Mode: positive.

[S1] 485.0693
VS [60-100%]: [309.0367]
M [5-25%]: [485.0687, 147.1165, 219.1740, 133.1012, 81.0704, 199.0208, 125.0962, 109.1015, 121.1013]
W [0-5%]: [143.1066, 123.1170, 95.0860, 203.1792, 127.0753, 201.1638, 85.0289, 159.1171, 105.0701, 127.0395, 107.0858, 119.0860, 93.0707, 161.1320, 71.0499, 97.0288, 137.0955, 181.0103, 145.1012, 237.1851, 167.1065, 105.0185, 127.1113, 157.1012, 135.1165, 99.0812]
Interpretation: Likely Kaempferol 3-glucuronide, O=C(O)C1OC(Oc2c(-c3ccc(O)cc3)oc3cc(O)cc(O)c3c2=O)C(O)C(O)C1O or a close isomer (C21H18O12, [M+Na]+). It comes off at 290 s.
Peaks:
  m/z 81.0704 C6H9+
  m/z 95.0860 C7H11+
  m/z 121.1013 C9H13+
  m/z 127.0753 C7H11O2+
  m/z 133.1012 C10H13+
  m/z 199.0208 C6H8NaO6+
  m/z 309.0367 C15H10NaO6+
  m/z 485.0687 C21H18NaO12+ precursor

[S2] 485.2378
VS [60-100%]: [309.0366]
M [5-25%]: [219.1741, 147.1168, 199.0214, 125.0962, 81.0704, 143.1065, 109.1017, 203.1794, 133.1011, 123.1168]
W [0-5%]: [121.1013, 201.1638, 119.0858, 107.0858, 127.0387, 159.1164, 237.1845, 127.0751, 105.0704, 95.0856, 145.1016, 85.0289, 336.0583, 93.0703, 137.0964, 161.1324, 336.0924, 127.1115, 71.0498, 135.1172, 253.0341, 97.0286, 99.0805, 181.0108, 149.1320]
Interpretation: Ion formula probably C24H37O10+. Some main peaks are unassigned, so the spectrum may be mixed. It comes off at 291 s.

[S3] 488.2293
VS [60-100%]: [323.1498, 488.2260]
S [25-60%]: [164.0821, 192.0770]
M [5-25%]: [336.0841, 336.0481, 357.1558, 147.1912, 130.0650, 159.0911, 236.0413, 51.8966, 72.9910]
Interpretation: By mass alone: 130.0650 C9H8N+. No confident formula. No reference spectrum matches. It comes off at 295 s.

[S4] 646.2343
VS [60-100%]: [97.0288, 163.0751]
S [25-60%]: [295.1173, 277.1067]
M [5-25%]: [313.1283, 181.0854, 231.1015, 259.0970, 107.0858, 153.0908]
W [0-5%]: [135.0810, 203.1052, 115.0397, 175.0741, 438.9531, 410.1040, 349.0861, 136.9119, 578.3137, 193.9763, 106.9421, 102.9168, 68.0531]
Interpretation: Ion C28H40NO16+, likely [M+NH4]+ of C28H36O16; structure open. It comes off at 295 s.
Peaks:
  m/z 97.0288 C5H5O2+
  m/z 107.0858 C8H11+
  m/z 135.0810 C9H11O+
  m/z 153.0908 C9H13O2+
  m/z 163.0751 C10H11O2+
  m/z 231.1015 C14H15O3+
  m/z 259.0970 C15H15O4+
  m/z 277.1067 C15H17O5+
  m/z 295.1173 C15H19O6+
  m/z 313.1283 C15H21O7+

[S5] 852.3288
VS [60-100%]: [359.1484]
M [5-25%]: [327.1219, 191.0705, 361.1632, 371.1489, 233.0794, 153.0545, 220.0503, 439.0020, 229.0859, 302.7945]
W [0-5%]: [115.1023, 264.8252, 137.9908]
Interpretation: Ion formula probably C40H54NO19+. It comes off at 297 s.
Peaks:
  m/z 153.0545 C8H9O3+
  m/z 191.0705 C11H11O3+
  m/z 229.0859 C14H13O3+
  m/z 327.1219 C19H19O5+
  m/z 359.1484 C20H23O6+
  m/z 371.1489 C21H23O6+
  m/z 439.0020 C13H11O17+

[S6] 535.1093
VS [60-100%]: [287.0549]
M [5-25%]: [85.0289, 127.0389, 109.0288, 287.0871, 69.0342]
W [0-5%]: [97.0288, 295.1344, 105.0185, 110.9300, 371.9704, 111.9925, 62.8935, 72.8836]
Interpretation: Likely UNII-Y21Y84KXUM, O=C(O)CC(=O)OCC1OC(Oc2c(-c3ccc(O)cc3)oc3cc(O)cc(O)c3c2=O)C(O)C(O)C1O or a close isomer (C24H22O14, [M+H]+). It comes off at 300 s.
Peaks:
  m/z 69.0342 C4H5O+
  m/z 85.0289 C4H5O2+
  m/z 97.0288 C5H5O2+
  m/z 109.0288 C6H5O2+
  m/z 127.0389 C6H7O3+
  m/z 287.0549 C15H11O6+
Possible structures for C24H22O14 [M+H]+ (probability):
  0.74 UNII-Y21Y84KXUM, O=C(O)CC(=O)OCC1OC(Oc2c(-c3ccc(O)cc3)oc3cc(O)cc(O)c3c2=O)C(O)C(O)C1O
  0.26 not listed

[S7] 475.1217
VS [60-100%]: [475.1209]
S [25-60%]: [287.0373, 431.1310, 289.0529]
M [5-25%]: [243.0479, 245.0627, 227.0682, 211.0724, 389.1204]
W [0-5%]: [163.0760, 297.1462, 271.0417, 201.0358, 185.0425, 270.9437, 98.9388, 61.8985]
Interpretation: Ion C21H24NaO11+, likely [M+Na]+ of C21H24O11; structure open. It comes off at 301 s.
Peaks:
  m/z 163.0760 C10H11O2+
  m/z 185.0425 C6H10NaO5+
  m/z 211.0724 C12H12NaO2+
  m/z 227.0682 C12H12NaO3+
  m/z 243.0479 C8H12NaO7+
  m/z 245.0627 C8H14NaO7+
  m/z 287.0373 C9H12NaO9+
  m/z 289.0529 C9H14NaO9+
  m/z 297.1462 C17H22NaO3+
  m/z 389.1204 C18H22NaO8+ loss of C3H2O3
  m/z 431.1310 C20H24NaO9+ loss of CO2
  m/z 475.1209 C21H24NaO11+ precursor
Possible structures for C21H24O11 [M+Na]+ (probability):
  0.39 7-Hydroxybutylidenephthalide 7-(6-malonylglucoside), CCCC=C1OC(=O)c2c(OC3OC(COC(=O)CC(=O)O)C(O)C(O)C3O)cccc21
  0.03 COc1cc(C=CCOC2OC(COC(=O)CC(=O)O)C(O)C(O)C2O)cc2ccoc12 (in silico)
  0.58 not listed

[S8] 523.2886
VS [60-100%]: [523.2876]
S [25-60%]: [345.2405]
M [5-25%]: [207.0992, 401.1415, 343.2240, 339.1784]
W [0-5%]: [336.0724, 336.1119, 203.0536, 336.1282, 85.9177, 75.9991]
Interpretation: Ion C26H44NaO9+, likely [M+Na]+ of C26H44O9; structure open. Class: Prenol lipids. It comes off at 301 s.
Peaks:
  m/z 203.0536 C6H12NaO6+
  m/z 207.0992 C10H16NaO3+
  m/z 339.1784 C16H28NaO6+
  m/z 343.2240 C20H32NaO3+
  m/z 345.2405 C20H34NaO3+
  m/z 523.2876 C26H44NaO9+ precursor

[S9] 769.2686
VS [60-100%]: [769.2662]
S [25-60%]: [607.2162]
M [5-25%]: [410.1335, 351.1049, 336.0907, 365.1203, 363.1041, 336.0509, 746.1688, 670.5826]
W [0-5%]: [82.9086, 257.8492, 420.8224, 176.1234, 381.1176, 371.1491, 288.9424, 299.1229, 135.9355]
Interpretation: [M+Na]+ of C37H46O16; a weak lead is COc1cc(C2OC(c3cc(OC)c(OC(CO)C(O)c4ccc(OC5OC(CO)C(O)C(O)C5O)c(OC)c4)c(OC)c3)C3COCC23)ccc1O or something close to it. This scan alone may not settle the call. It comes off at 301 s.
Peaks:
  m/z 351.1049 C15H20NaO8+
  m/z 365.1203 C16H22NaO8+
  m/z 410.1335 C21H23NaO7+•
  m/z 607.2162 C31H36NaO11+
  m/z 769.2662 C37H46NaO16+ precursor

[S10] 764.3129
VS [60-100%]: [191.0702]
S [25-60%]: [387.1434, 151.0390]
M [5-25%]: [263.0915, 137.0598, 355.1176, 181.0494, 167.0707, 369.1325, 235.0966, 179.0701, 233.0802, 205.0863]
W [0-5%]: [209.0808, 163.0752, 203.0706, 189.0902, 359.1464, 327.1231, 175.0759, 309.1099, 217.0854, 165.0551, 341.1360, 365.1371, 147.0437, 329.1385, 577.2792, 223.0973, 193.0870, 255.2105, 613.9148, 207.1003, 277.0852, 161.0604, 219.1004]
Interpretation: [M+NH4]+ of C37H46O16; a weak lead is COc1cc(C2OC(c3cc(OC)c(OC(CO)C(O)c4ccc(OC5OC(CO)C(O)C(O)C5O)c(OC)c4)c(OC)c3)C3COCC23)ccc1O or something close to it. Class: Lignan glycosides. It comes off at 302 s.
Peaks:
  m/z 137.0598 C8H9O2+
  m/z 151.0390 C8H7O3+
  m/z 163.0752 C10H11O2+
  m/z 167.0707 C9H11O3+
  m/z 179.0701 C10H11O3+
  m/z 181.0494 C9H9O4+
  m/z 191.0702 C11H11O3+
  m/z 203.0706 C12H11O3+
  m/z 205.0863 C12H13O3+
  m/z 209.0808 C11H13O4+
  m/z 235.0966 C13H15O4+
  m/z 263.0915 C14H15O5+
  m/z 355.1176 C20H19O6+
  m/z 369.1325 C21H21O6+
  m/z 387.1434 C21H23O7+

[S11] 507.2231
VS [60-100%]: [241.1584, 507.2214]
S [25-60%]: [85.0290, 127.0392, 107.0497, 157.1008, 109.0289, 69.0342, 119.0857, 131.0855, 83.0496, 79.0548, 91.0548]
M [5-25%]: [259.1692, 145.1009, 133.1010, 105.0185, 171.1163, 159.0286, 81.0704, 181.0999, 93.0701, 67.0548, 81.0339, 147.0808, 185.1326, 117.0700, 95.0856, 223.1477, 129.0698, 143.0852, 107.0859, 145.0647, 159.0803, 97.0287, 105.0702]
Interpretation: Ion formula probably C26H35O10+. It comes off at 304 s.
Peaks:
  m/z 67.0548 C5H7+
  m/z 69.0342 C4H5O+
  m/z 79.0548 C6H7+
  m/z 81.0339 C5H5O+
  m/z 81.0704 C6H9+
  m/z 83.0496 C5H7O+
  m/z 85.0290 C4H5O2+
  m/z 91.0548 C7H7+
  m/z 93.0701 C7H9+
  m/z 95.0856 C7H11+
  m/z 97.0287 C5H5O2+
  m/z 105.0185 C3H5O4+
  m/z 105.0702 C8H9+
  m/z 107.0497 C7H7O+
  m/z 107.0859 C8H11+
  m/z 109.0289 C6H5O2+
  m/z 117.0700 C9H9+
  m/z 119.0857 C9H11+
  m/z 127.0392 C6H7O3+
  m/z 129.0698 C10H9+
  m/z 131.0855 C10H11+
  m/z 133.1010 C10H13+
  m/z 143.0852 C11H11+
  m/z 145.0647 C10H9O+
  m/z 145.1009 C11H13+
  m/z 147.0808 C10H11O+
  m/z 157.1008 C12H13+
  m/z 159.0286 C6H7O5+
  m/z 159.0803 C11H11O+
  m/z 171.1163 C13H15+
  m/z 185.1326 C14H17+
  m/z 223.1477 C17H19+
  m/z 241.1584 C17H21O+
  m/z 259.1692 C17H23O2+
  m/z 507.2214 C26H35O10+ precursor

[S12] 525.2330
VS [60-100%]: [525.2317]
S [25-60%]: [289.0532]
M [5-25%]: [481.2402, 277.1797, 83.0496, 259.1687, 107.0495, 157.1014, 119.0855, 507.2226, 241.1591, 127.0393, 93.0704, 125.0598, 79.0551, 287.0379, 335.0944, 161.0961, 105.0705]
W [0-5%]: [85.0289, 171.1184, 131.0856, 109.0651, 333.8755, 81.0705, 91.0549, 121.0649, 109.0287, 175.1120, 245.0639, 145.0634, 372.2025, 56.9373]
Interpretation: Ion C24H38NaO11+, likely [M+Na]+ of C24H38O11; structure open. This scan alone may not settle the call. It comes off at 304 s.
Peaks:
  m/z 79.0551 C6H7+
  m/z 81.0705 C6H9+
  m/z 83.0496 C5H7O+
  m/z 85.0289 C4H5O2+
  m/z 91.0549 C7H7+
  m/z 93.0704 C7H9+
  m/z 105.0705 C8H9+
  m/z 107.0495 C7H7O+
  m/z 109.0287 C6H5O2+
  m/z 109.0651 C7H9O+
  m/z 119.0855 C9H11+
  m/z 121.0649 C8H9O+
  m/z 125.0598 C7H9O2+
  m/z 127.0393 C6H7O3+
  m/z 131.0856 C10H11+
  m/z 145.0634 C8H10NaO+
  m/z 157.1014 C12H13+
  m/z 161.0961 C11H13O+
  m/z 175.1120 C12H15O+
  m/z 241.1591 C17H21O+
  m/z 245.0639 C8H14NaO7+
  m/z 277.1797 C17H25O3+
  m/z 287.0379 C9H12NaO9+
  m/z 289.0532 C9H14NaO9+
  m/z 335.0944 C11H20NaO10+
  m/z 481.2402 C23H38NaO9+ loss of CO2
  m/z 507.2226 C24H36NaO10+ loss of H2O
  m/z 525.2317 C24H38NaO11+ precursor

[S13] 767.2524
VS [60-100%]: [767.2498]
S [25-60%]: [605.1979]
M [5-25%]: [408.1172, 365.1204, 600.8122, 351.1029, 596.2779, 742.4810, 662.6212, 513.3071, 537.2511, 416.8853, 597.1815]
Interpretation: Ion C37H44NaO16+, likely [M+Na]+ of C37H44O16; structure open. Class: 2-arylbenzofuran flavonoids. This scan alone may not settle the call. It comes off at 306 s.
Peaks:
  m/z 351.1029 C24H15O3+
  m/z 365.1204 C16H22NaO8+
  m/z 537.2511 C31H37O8+
  m/z 605.1979 C31H34NaO11+
  m/z 767.2498 C37H44NaO16+ precursor

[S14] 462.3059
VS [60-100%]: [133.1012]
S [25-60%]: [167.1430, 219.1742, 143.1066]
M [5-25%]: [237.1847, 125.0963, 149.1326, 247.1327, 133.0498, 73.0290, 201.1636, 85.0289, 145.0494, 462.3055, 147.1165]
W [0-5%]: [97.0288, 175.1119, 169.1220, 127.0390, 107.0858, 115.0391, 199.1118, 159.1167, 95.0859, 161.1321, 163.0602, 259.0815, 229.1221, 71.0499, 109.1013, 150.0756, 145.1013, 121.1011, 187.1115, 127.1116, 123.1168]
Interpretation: Ion formula probably C23H44NO8+. It comes off at 307 s.
Peaks:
  m/z 73.0290 C3H5O2+
  m/z 85.0289 C4H5O2+
  m/z 97.0288 C5H5O2+
  m/z 125.0963 C8H13O+
  m/z 133.0498 C5H9O4+
  m/z 133.1012 C10H13+
  m/z 143.1066 C8H15O2+
  m/z 145.0494 C6H9O4+
  m/z 147.1165 C11H15+
  m/z 149.1326 C11H17+
  m/z 167.1430 C11H19O+
  m/z 175.1119 C12H15O+
  m/z 201.1636 C15H21+
  m/z 219.1742 C15H23O+
  m/z 237.1847 C15H25O2+
  m/z 247.1327 C15H19O3+
  m/z 462.3055 C23H44NO8+ precursor

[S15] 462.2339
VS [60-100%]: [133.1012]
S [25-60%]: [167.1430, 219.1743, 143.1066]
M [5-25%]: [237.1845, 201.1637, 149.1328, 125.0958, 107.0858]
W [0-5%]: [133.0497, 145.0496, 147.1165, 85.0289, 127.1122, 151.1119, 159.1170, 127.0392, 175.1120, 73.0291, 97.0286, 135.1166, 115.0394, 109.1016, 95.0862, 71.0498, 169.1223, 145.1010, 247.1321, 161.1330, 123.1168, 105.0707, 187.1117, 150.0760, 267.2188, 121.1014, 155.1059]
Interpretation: Ion C21H36NO10+, likely [M+NH4]+ of C21H32O10; structure open. This scan alone may not settle the call. It comes off at 307 s.
Peaks:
  m/z 73.0291 C3H5O2+
  m/z 85.0289 C4H5O2+
  m/z 107.0858 C8H11+
  m/z 125.0958 C8H13O+
  m/z 127.0392 C6H7O3+
  m/z 127.1122 C8H15O+
  m/z 133.0497 C5H9O4+
  m/z 133.1012 C10H13+
  m/z 143.1066 C8H15O2+
  m/z 145.0496 C6H9O4+
  m/z 147.1165 C11H15+
  m/z 149.1328 C11H17+
  m/z 151.1119 C10H15O+
  m/z 159.1170 C12H15+
  m/z 167.1430 C11H19O+
  m/z 175.1120 C12H15O+
  m/z 201.1637 C15H21+
  m/z 219.1743 C15H23O+
  m/z 237.1845 C15H25O2+

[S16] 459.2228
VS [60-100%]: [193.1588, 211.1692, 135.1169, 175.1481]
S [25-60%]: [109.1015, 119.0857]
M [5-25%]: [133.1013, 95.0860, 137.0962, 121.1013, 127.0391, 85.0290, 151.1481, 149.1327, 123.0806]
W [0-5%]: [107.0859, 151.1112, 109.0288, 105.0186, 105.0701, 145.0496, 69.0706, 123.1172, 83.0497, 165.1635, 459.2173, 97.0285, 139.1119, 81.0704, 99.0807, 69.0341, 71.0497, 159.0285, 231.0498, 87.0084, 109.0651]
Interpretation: [M+H]+ of C22H34O10; a weak lead is CC1=CC(=O)CC(C)(C)C1CCC(C)OC1OC(COC(=O)CC(=O)O)C(O)C(O)C1O or something close to it. It comes off at 307 s.
Peaks:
  m/z 85.0290 C4H5O2+
  m/z 95.0860 C7H11+
  m/z 109.1015 C8H13+
  m/z 119.0857 C9H11+
  m/z 121.1013 C9H13+
  m/z 123.0806 C8H11O+
  m/z 127.0391 C6H7O3+
  m/z 133.1013 C10H13+
  m/z 135.1169 C10H15+
  m/z 137.0962 C9H13O+
  m/z 149.1327 C11H17+
  m/z 151.1481 C11H19+
  m/z 175.1481 C13H19+
  m/z 193.1588 C13H21O+
  m/z 211.1692 C13H23O2+
Possible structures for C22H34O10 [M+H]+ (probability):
  0.70 CC1=CC(=O)CC(C)(C)C1CCC(C)OC1OC(COC(=O)CC(=O)O)C(O)C(O)C1O
  0.30 not listed

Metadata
Species: Helianthus tuberosus
Mass spectrometer: Orbitrap Fusion
Sample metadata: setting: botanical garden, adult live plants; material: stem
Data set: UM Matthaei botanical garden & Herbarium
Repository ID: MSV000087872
